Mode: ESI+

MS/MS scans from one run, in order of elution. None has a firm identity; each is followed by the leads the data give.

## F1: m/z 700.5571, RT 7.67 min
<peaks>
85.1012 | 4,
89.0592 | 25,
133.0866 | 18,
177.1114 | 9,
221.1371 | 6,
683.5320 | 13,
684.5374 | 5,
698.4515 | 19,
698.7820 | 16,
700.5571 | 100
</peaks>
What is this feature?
[M+NH4]+ of C36H74O11; probably CCCCCCCCCCCCCCCCOCCOCCOCCOCCOCCOCCOCCOCCOCCOCCO or a near isomer. Estimated probability 0.75.
Possible structures for C36H74O11 [M+NH4]+ (probability): CCCCCCCCCCCCCCCCOCCOCCOCCOCCOCCOCCOCCOCCOCCOCCO: 75%; other: 25%

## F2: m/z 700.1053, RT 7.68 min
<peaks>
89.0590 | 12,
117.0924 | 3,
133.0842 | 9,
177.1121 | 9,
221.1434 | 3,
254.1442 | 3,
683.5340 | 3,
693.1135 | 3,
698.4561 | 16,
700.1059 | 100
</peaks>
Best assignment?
By mass alone: 89.0590 C4H9O2+. Possible markers: 89.0590 (polyethylene glycol unit).

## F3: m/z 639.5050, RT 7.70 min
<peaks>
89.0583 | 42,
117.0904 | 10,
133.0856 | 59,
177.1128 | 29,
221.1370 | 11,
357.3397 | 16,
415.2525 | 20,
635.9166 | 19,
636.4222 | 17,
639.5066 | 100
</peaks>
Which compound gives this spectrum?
Ion formula probably C34H71O10+. This scan alone may not settle the call.

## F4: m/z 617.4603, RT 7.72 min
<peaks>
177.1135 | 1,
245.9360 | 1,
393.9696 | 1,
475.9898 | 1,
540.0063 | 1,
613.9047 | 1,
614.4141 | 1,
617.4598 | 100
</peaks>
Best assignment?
Ion formula probably C32H66NaO9+. Another ion of the same compound would help confirm this.

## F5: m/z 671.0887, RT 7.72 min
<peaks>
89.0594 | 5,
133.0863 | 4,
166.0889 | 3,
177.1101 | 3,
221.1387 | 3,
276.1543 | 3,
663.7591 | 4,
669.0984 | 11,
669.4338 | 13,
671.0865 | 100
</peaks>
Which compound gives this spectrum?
By mass alone: 133.0863 C6H13O3+, 89.0594 C4H9O2+. Possible markers: 133.0863 (polyethylene glycol unit), 89.0594 (polyethylene glycol unit).

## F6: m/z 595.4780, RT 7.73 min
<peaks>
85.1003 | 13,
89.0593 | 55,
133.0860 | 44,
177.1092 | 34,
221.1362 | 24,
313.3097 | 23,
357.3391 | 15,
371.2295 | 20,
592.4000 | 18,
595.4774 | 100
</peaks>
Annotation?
Ion formula probably C32H67O9+. This scan alone may not settle the call.

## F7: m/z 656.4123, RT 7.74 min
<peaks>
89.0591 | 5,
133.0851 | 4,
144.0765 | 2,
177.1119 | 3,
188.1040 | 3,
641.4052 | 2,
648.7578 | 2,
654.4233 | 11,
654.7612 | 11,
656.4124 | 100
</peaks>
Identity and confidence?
By mass alone: 144.0765 C5H10N3O2+, 89.0591 C4H9O2+. Possible markers: 89.0591 (polyethylene glycol unit).

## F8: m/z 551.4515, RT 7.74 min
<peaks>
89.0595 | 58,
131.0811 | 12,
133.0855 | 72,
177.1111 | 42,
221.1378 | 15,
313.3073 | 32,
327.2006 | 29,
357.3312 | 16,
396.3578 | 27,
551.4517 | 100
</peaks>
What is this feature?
Likely formula C30H62O8 ([M+H]+, ion C30H63O8+). This scan alone may not settle the call. Estimated probability 0.87.
Possible structures for C30H62O8 [M+H]+ (probability): CCCCCCCCCCCCCCCCOCCOCCOCCOCCOCCOCCOCCO: 28%; other: 72%
